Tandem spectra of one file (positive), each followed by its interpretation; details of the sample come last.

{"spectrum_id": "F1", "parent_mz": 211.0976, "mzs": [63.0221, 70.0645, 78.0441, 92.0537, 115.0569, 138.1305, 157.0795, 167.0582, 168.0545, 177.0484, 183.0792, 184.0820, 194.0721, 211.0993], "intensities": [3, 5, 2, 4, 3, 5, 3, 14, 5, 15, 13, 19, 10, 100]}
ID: Likely formula C12H10N4 ([M+H]+, ion C12H11N4+). Eluted at 2393 s.

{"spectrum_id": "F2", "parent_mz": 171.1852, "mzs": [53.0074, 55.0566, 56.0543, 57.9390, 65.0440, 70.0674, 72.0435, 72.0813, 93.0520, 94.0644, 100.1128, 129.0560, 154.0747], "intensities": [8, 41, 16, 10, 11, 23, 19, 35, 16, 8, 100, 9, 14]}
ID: Likely formula C10H22N2 ([M+H]+, ion C10H23N2+). Eluted at 2386 s.

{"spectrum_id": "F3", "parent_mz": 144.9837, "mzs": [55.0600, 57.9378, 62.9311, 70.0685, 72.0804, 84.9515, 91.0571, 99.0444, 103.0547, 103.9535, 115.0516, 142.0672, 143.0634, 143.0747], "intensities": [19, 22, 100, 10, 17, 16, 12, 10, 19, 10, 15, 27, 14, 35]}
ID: Tentative composition C5H2N2NaS+. Much of the strong signal is not assigned to this ion. Eluted at 2276 s.

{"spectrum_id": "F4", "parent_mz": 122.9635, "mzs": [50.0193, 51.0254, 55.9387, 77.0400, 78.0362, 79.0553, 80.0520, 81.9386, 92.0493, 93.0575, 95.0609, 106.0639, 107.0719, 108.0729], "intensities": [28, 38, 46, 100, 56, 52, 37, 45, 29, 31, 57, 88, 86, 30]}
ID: Not annotated. Eluted at 2366 s.

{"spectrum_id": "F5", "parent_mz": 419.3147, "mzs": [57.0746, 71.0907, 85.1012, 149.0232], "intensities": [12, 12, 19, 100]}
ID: Tentatively Diisononyl phthalate, CC(C)CCCCCCOC(=O)c1ccccc1C(=O)OCCCCCCC(C)C or a related isomer (C26H42O4, [M+H]+). A better scan would help confirm this. Eluted at 2202 s.
Chance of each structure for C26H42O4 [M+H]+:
Diisononyl phthalate, CC(C)CCCCCCOC(=O)c1ccccc1C(=O)OCCCCCCC(C)C (0.53)
CC(C)CCCCCCCOC(=O)c1ccccc1C(=O)OCCCCCC(C)C (0.05)
Dinonyl phthalate, CCCCCCCCCOC(=O)c1ccccc1C(=O)OCCCCCCCCC (0.04)
Bis(3,5,5-trimethylhexyl) phthalate, CC(CCOC(=O)c1ccccc1C(=O)OCCC(C)CC(C)(C)C)CC(C)(C)C (0.04)
CC(C)CCCCCCCCOC(=O)c1ccccc1C(=O)OCCCCC(C)C (0.03)
something else (0.31)
Annotated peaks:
m/z 149.0232 C8H5O3+
m/z 85.1012 C6H13+

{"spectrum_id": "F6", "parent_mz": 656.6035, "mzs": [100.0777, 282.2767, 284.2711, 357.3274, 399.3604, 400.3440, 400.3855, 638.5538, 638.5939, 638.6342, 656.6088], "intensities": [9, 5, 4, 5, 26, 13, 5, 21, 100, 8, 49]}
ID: Likely formula C39H78N2O5 ([M+H]+, ion C39H79N2O5+). The selected precursor is its M+1 isotope peak. Eluted at 2262 s.

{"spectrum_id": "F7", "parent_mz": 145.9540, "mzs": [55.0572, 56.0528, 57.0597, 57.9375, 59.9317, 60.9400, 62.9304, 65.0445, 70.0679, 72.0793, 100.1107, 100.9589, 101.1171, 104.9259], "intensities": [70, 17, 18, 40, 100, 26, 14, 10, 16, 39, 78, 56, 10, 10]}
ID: Likely inorganic or metal-containing ion. Eluted at 2400 s.

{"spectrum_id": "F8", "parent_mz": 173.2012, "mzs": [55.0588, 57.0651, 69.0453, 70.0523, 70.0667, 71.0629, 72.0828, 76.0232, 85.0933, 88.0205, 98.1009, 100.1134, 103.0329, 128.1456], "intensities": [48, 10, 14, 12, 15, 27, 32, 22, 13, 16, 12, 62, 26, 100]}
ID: Tentative composition C10H25N2+. The call may need more than this one scan. Much of the strong signal is not assigned to this ion. Eluted at 2400 s.

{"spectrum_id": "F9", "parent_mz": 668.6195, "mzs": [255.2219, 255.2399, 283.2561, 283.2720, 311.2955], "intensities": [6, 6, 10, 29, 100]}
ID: Tentative composition C41H82NO5+. Eluted at 2243 s.
Annotated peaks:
m/z 311.2955 C20H39O2+

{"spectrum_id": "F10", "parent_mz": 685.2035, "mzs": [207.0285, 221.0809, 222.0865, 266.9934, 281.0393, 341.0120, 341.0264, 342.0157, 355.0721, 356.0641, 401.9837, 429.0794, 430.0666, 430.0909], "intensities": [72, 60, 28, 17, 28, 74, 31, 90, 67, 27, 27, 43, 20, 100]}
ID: Ranked ion formulas (unconfirmed): C24H37N4O19+, score 0.16. Eluted at 2400 s.

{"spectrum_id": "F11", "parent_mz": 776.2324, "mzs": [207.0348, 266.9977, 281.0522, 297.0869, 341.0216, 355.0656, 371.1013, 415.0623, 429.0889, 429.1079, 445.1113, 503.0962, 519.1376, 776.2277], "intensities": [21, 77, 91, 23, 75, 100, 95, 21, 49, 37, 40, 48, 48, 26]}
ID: Likely siloxane background ion. Eluted at 2319 s.

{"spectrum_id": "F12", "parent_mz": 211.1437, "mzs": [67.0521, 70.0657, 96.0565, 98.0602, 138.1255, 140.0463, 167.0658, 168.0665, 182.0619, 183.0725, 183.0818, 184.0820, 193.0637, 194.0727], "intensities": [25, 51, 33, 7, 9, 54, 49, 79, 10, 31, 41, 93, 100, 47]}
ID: Likely formula C11H18N2O2 ([M+H]+, ion C11H19N2O2+). Eluted at 2399 s.

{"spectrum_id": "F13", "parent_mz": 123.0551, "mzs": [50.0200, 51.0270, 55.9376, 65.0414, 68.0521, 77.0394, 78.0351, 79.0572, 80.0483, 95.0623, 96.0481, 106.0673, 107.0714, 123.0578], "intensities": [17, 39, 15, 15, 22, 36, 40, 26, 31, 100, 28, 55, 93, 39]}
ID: Likely formula C6H6N2O ([M+H]+, ion C6H7N2O+). Much of the strong signal is not assigned to this ion. Eluted at 2397 s.

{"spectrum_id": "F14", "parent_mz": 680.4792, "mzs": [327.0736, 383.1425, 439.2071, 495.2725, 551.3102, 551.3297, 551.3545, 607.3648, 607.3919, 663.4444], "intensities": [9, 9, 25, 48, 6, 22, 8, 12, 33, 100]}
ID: The ion is C42H67NO4P+. Eluted at 2220 s.

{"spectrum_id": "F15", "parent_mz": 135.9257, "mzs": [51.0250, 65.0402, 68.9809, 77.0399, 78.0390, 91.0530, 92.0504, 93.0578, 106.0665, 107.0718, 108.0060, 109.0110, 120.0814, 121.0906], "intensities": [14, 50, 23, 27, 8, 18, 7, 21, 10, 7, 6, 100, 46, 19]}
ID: Unknown. Eluted at 2198 s.

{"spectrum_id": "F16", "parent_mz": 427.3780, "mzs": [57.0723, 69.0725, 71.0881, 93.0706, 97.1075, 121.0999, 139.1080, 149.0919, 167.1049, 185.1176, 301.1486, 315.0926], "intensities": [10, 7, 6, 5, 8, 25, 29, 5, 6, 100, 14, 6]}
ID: Likely formula C26H50O4 ([M+H]+, ion C26H51O4+). Likely class: Fatty Acyls. A better scan would help confirm this. Eluted at 2338 s.
Chance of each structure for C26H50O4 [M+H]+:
bis (2ethylhexyl) sebacate, CCCCC(CC)COC(=O)CCCCCCCCC(=O)OCC(CC)CCCC (0.20)
Dioctyl sebacate, CCCCCCCCOC(=O)CCCCCCCCC(=O)OCCCCCCCC (0.08)
something else (0.72)
Annotated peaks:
m/z 185.1176 C10H17O3+
m/z 93.0706 C7H9+

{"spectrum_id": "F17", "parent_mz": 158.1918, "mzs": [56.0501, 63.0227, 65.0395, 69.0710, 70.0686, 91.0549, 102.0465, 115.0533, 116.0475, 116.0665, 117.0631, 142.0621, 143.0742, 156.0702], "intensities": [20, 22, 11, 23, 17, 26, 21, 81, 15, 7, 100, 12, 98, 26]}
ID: Unknown. Eluted at 2377 s.

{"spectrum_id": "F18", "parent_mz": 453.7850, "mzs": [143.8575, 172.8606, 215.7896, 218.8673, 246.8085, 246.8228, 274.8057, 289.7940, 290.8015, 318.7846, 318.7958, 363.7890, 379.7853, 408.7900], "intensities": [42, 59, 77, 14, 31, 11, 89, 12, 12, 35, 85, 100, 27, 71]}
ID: Likely inorganic or metal-containing ion. Eluted at 2401 s.

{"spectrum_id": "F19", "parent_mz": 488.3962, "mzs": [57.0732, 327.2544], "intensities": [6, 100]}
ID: Tentative composition C27H54NO6+. Eluted at 2239 s.
Annotated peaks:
m/z 327.2544 C19H35O4+

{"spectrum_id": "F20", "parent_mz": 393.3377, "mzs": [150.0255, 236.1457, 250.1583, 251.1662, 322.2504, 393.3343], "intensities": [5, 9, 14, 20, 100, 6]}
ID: Ranked ion formulas (unconfirmed): C25H45O3+, score 0.48. Eluted at 2300 s.

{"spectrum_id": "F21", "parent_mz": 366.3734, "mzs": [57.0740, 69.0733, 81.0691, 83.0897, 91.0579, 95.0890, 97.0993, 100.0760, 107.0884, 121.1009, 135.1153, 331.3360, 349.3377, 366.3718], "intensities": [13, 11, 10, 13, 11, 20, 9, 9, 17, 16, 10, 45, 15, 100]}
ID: Likely the lipid FA 24:1 amide (C24H47NO, [M+H]+). Eluted at 2299 s.

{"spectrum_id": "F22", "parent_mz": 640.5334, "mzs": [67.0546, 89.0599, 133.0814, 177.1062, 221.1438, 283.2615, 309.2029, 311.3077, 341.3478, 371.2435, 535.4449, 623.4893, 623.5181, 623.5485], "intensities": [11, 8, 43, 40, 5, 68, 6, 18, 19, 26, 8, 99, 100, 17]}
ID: Fragments with one fitting formula: 89.0599 C4H9O2+, 67.0546 C5H7+. Eluted at 2248 s.

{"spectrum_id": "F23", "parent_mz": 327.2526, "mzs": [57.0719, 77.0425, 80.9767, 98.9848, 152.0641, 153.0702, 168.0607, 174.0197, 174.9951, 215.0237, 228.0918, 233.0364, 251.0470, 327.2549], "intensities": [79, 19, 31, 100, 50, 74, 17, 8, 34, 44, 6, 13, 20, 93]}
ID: Tentative composition C19H35O4+. The call may need more than this one scan. Eluted at 2237 s.

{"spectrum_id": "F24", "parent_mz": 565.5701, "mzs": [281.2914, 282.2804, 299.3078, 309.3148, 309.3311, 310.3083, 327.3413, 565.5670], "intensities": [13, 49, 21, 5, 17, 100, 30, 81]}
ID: Likely N-[2-(hexadecanoylamino)ethyl]octadecanamide, CCCCCCCCCCCCCCCCCC(=O)NCCNC(=O)CCCCCCCCCCCCCCC or a close isomer (C36H72N2O2, [M+H]+). Eluted at 2322 s.
Chance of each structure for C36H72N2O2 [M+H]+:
N-[2-(hexadecanoylamino)ethyl]octadecanamide, CCCCCCCCCCCCCCCCCC(=O)NCCNC(=O)CCCCCCCCCCCCCCC (0.73)
something else (0.27)
Annotated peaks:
m/z 565.5670 precursor
m/z 310.3083 C20H40NO+
m/z 309.3148 C21H41O+
m/z 299.3078 C18H39N2O+
m/z 282.2804 C18H36NO+

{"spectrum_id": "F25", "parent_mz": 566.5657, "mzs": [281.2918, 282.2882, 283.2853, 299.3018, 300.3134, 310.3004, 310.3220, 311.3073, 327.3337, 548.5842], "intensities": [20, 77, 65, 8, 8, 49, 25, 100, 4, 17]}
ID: Tentative composition C36H73N2O2+. The selected precursor is its M+1 isotope peak. Eluted at 2329 s.

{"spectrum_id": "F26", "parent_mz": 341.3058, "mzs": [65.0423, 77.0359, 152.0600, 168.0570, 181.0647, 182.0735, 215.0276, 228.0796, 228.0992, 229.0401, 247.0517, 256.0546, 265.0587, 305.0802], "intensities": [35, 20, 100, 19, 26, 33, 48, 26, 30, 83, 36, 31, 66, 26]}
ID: Tentative composition C21H41O3+. The call may need more than this one scan. Eluted at 2263 s.

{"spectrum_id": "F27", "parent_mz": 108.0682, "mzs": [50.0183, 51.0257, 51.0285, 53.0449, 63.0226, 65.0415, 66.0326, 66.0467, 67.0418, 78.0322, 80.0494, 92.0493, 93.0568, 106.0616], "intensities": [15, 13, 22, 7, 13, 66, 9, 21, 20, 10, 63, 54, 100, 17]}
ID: Fragments with one fitting formula: 92.0493 C6H6N+, 80.0494 C5H6N+, 63.0226 C5H3+. Eluted at 2396 s.

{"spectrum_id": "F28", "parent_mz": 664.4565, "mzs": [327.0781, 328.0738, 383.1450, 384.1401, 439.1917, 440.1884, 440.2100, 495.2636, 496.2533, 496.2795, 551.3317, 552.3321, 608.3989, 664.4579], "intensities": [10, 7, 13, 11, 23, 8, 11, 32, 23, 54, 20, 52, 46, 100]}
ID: The ion is C42H64O4P+. The selected precursor is its M+1 isotope peak. Eluted at 2220 s.

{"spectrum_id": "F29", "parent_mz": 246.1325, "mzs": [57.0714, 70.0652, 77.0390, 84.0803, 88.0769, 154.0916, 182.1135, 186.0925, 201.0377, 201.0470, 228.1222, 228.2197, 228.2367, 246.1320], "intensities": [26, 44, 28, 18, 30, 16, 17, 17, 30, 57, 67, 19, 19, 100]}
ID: Tentative composition C11H20NO5+. The call may need more than this one scan. Eluted at 2175 s.

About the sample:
Source given for the study: vinegar
MS platform: Agilent 5977B,  TripleTOF5600
Material: commercial vinegar
Study: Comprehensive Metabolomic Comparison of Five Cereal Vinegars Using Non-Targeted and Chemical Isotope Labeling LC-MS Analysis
